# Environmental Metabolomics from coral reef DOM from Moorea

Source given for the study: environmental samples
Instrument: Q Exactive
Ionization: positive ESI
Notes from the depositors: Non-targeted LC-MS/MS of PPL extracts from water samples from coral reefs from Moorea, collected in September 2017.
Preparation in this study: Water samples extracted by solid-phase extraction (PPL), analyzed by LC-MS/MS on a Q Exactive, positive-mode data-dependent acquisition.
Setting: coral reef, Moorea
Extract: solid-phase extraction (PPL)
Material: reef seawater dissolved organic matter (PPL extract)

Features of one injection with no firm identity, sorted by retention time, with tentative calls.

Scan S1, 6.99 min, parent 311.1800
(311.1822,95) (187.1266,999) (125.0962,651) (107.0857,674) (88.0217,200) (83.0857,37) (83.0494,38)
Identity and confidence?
Formula candidates: C16H27N2O2S+ (score 0.10, explains 95%). Small ions: 125.0962 C8H13O+, 107.0857 C8H11+.

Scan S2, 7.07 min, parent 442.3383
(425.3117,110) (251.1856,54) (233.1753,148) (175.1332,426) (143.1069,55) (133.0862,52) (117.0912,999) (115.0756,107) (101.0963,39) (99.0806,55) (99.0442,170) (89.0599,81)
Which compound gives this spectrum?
Assigned ions: 175.1332 C9H19O3+, 117.0912 C6H13O2+, 99.0442 C5H7O2+. [M+NH4]+ of C21H44O8, probably PPG (7), CC(O)COC(C)COC(C)COC(C)COC(C)COC(C)COC(C)CO. Likely class: Organooxygen compounds. Confidence 0.73.
Possible structures for C21H44O8 [M+NH4]+ (probability): PPG (7), CC(O)COC(C)COC(C)COC(C)COC(C)COC(C)COC(C)CO: 0.73 | CC(O)COCC(C)OCC(C)OCC(C)OCC(C)OCC(C)OCC(C)O: 0.04 | something else: 0.23

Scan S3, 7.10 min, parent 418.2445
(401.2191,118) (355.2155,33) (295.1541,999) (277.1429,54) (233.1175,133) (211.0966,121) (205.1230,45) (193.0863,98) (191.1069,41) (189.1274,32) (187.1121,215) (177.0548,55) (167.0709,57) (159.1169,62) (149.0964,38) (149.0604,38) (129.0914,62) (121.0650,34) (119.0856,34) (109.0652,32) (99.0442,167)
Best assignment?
Peaks explained: 211.0966 C11H15O4+, 187.1121 C13H15O+, 99.0442 C5H7O2+. Best ion formula, uncertain: C20H36NO8+. Some main peaks are unassigned, so the spectrum may be mixed.

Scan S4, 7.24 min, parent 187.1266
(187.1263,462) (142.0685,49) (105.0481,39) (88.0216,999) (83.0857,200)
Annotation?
Fragment formulas: 88.0216 C3H6NS+, 83.0857 C6H11+. [M+H]+ of C9H18N2S, probably 3-cyclohexyl-1,1-dimethylthiourea, CN(C)C(=S)NC1CCCCC1. Confidence 0.76.
Possible structures for C9H18N2S [M+H]+ (probability): 3-cyclohexyl-1,1-dimethylthiourea, CN(C)C(=S)NC1CCCCC1: 0.76 | something else: 0.24

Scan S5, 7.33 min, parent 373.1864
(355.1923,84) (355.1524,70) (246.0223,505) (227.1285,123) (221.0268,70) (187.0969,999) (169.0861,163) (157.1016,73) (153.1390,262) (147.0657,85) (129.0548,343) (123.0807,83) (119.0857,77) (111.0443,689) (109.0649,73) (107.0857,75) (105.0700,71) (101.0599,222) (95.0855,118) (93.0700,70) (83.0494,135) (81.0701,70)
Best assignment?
Composition C18H29O8+; not identified further. A better scan would help confirm this. Confidence 0.94.

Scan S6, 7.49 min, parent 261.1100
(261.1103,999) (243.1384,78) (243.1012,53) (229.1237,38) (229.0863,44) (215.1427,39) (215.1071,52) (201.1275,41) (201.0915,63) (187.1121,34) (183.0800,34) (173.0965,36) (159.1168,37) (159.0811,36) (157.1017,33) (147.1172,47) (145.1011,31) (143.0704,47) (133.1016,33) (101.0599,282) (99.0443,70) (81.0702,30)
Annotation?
Likely formula C13H18O4 ([M+Na]+, ion C13H18NaO4+). A better scan would help confirm this. Confidence 0.83.

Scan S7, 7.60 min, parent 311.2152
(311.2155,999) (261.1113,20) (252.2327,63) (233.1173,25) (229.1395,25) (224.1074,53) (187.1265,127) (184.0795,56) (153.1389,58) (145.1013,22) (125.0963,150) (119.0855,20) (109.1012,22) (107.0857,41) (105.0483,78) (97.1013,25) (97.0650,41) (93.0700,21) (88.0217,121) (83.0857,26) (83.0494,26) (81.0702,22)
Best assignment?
Formula candidates: C17H31N2OS+ (score 0.13, explains 87%). Small ions: 153.1389 C9H17N2+, 125.0963 C8H13O+, 107.0857 C8H11+, 97.1013 C7H13+, 97.0650 C6H9O+, 83.0857 C6H11+, 83.0494 C5H7O+, 81.0702 C6H9+.

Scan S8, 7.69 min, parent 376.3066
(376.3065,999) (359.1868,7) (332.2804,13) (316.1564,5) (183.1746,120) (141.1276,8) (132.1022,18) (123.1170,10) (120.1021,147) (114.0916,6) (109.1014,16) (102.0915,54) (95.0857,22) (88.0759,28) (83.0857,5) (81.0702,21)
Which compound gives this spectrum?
Peaks explained: 183.1746 C12H23O+, 120.1021 C5H14NO2+, 102.0915 C5H12NO+, 88.0759 C4H10NO+. Likely formula C20H42NO5 ([M]+, ion C20H42NO5+). Confidence 0.72.
